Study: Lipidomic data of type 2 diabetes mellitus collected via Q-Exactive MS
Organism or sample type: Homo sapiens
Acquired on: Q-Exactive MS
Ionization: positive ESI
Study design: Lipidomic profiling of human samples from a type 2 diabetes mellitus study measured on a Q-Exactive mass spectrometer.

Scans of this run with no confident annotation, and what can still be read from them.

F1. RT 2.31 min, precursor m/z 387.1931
57.0707:9[C4H9+] 71.0498:16[C4H7O+] 83.0497:22[C5H7O+] 101.0600:8[C5H9O2+] 105.0702:2 175.0153:93 227.0463:5[C12H7N2O3+] 231.0777:12[C12H11N2O3+] 275.0674:17[C13H11N2O5+] 331.1302:100[C17H19N2O5+ (C4H8 lost)] 332.1330:6 387.1926:49[C21H27N2O5+ (precursor)]
Assignment: Tentative composition C21H27N2O5+. (p = 0.75)

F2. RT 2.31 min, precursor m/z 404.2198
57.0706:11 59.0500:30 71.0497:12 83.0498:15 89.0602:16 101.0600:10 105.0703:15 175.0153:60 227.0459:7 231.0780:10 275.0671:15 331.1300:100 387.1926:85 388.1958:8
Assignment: By mass alone: 105.0703 C8H9+, 101.0600 C5H9O2+, 89.0602 C4H9O2+, 83.0498 C5H7O+, 71.0497 C4H7O+. Often a marker: 89.0602 (polyethylene glycol unit); isomers are possible. No confident formula. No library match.

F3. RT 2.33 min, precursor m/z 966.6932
83.0861:9[C6H11+] 87.0446:14[C4H7O2+] 89.0602:100[C4H9O2+] 101.0601:10[C5H9O2+] 101.0965:28[C6H13O+] 103.0757:22[C5H11O2+] 131.1069:11[C7H15O2+] 133.0860:18[C6H13O3+] 145.1222:30[C8H17O2+] 147.1014:10[C7H15O3+] 159.1378:21[C9H19O2+] 189.1484:11[C10H21O3+] 203.1641:21[C11H23O3+] 966.6920:69[C47H100NO18+ (precursor)]
Assignment: Tentative composition C47H100NO18+. The call may need more than this one scan. (p = 0.70).
Candidates for C47H96O18 [M+NH4]+, with the chance of each: CCCCCCCCCCCCCOCCOCCOCCOCCOCCOCCOCCOCCOCCOCCOCCOCCOCCOCCOCCOCCOCCO: 0.19; CC(C)CCCCCCCCCCOCCOCCOCCOCCOCCOCCOCCOCCOCCOCCOCCOCCOCCOCCOCCOCCOCCO: 0.07; other: 0.74

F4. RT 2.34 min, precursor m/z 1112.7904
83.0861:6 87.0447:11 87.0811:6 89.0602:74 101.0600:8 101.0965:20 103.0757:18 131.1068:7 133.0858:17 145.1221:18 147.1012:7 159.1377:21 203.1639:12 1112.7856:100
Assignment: By mass alone: 133.0858 C6H13O3+, 131.1068 C7H15O2+, 103.0757 C5H11O2+, 101.0965 C6H13O+, 101.0600 C5H9O2+, 89.0602 C4H9O2+, 87.0811 C5H11O+, 87.0447 C4H7O2+, 83.0861 C6H11+. Often a marker: 133.0858 (polyethylene glycol unit), 89.0602 (polyethylene glycol unit); isomers are possible. No confident formula. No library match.

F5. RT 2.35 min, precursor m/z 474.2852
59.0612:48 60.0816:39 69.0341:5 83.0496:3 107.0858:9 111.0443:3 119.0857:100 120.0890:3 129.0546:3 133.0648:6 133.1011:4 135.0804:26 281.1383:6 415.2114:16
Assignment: By mass alone: 135.0804 C9H11O+, 133.0648 C9H9O+, 119.0857 C9H11+, 107.0858 C8H11+. No confident formula. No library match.

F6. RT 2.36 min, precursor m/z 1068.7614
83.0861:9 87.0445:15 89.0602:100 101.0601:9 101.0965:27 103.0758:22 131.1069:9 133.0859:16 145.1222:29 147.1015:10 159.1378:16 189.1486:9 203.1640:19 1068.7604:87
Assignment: By mass alone: 133.0859 C6H13O3+, 131.1069 C7H15O2+, 103.0758 C5H11O2+, 101.0965 C6H13O+, 101.0601 C5H9O2+, 89.0602 C4H9O2+, 87.0445 C4H7O2+, 83.0861 C6H11+. Often a marker: 133.0859 (polyethylene glycol unit), 89.0602 (polyethylene glycol unit); isomers are possible. No confident formula. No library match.

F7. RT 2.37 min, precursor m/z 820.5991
57.0707:26[C4H9+] 59.0499:84[C3H7O+] 83.0861:12[C6H11+] 87.0446:12[C4H7O2+] 87.0810:19[C5H11O+] 89.0602:100[C4H9O2+] 101.0965:40[C6H13O+] 103.0757:33[C5H11O2+] 131.1067:13[C7H15O2+] 133.0858:13[C6H13O3+] 145.1222:31[C8H17O2+] 159.1378:42[C9H19O2+] 203.1641:25[C11H23O3+] 820.5982:42[C40H86NO15+ (precursor)]
Assignment: Tentative composition C40H86NO15+. (p = 0.58)

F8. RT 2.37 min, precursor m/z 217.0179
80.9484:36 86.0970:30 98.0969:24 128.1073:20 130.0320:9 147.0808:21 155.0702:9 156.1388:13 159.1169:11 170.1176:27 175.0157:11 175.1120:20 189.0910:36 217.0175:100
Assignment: No confident formula. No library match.

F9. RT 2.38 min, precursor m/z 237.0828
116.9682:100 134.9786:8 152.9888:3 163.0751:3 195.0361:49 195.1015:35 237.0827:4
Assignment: Reads as calcium adduct ion (CaC8H21O3S+). (p = 0.73)

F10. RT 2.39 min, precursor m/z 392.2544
57.0707:46[C4H9+] 71.0862:12[C5H11+] 92.0217:3 140.0259:4 149.0232:100[C8H5O3+] 150.0265:13 167.0338:10[C8H7O4+] 207.1126:17[C11H15N2O2+] 224.1389:11 308.1966:54 309.2001:4 374.2433:33 376.2592:24 392.2537:58[C21H34N3O4+ (precursor)]
Assignment: Likely formula C21H33N3O4 ([M+H]+, ion C21H34N3O4+). (p = 0.87).
Candidates for C21H33N3O4 [M+H]+, with the chance of each: CC(C)(C)C(=O)Nc1cc(NC(=O)C(C)(C)C)c(O)c(NC(=O)C(C)(C)C)c1 (in silico): 0.19; other: 0.81

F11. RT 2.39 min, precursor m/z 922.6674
87.0447:13[C4H7O2+] 87.0810:12[C5H11O+] 89.0602:100[C4H9O2+] 101.0600:9[C5H9O2+] 101.0965:27[C6H13O+] 103.0757:25[C5H11O2+] 131.1068:12[C7H15O2+] 133.0859:16[C6H13O3+] 145.1222:30[C8H17O2+] 147.1015:10[C7H15O3+] 159.1378:30[C9H19O2+] 189.1488:10[C10H21O3+] 203.1642:23[C11H23O3+] 922.6670:57[C45H96NO17+ (precursor)]
Assignment: Tentative composition C45H96NO17+. (p = 0.58)

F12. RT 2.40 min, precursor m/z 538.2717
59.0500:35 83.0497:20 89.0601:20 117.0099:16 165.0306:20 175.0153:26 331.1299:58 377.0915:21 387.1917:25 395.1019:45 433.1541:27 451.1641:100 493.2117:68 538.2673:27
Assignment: By mass alone: 89.0601 C4H9O2+, 83.0497 C5H7O+. Often a marker: 89.0601 (polyethylene glycol unit); isomers are possible. No confident formula. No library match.

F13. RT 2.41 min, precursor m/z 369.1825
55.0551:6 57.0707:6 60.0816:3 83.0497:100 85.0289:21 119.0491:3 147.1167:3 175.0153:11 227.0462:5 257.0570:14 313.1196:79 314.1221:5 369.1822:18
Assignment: By mass alone: 85.0289 C4H5O2+, 83.0497 C5H7O+. Often a marker: 85.0289 (the acylcarnitine marker); isomers are possible. No confident formula. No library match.

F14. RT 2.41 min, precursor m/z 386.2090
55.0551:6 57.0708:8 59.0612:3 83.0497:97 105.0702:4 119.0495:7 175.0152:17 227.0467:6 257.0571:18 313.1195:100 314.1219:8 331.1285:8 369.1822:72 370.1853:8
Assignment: Tentative composition C19H33NO5P+.

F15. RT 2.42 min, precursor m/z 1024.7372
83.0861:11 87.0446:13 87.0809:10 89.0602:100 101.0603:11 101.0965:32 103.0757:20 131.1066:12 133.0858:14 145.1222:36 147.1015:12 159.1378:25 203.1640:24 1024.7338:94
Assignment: By mass alone: 103.0757 C5H11O2+, 101.0965 C6H13O+, 101.0603 C5H9O2+, 89.0602 C4H9O2+, 87.0809 C5H11O+, 87.0446 C4H7O2+, 83.0861 C6H11+. Often a marker: 89.0602 (polyethylene glycol unit); isomers are possible. No confident formula. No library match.
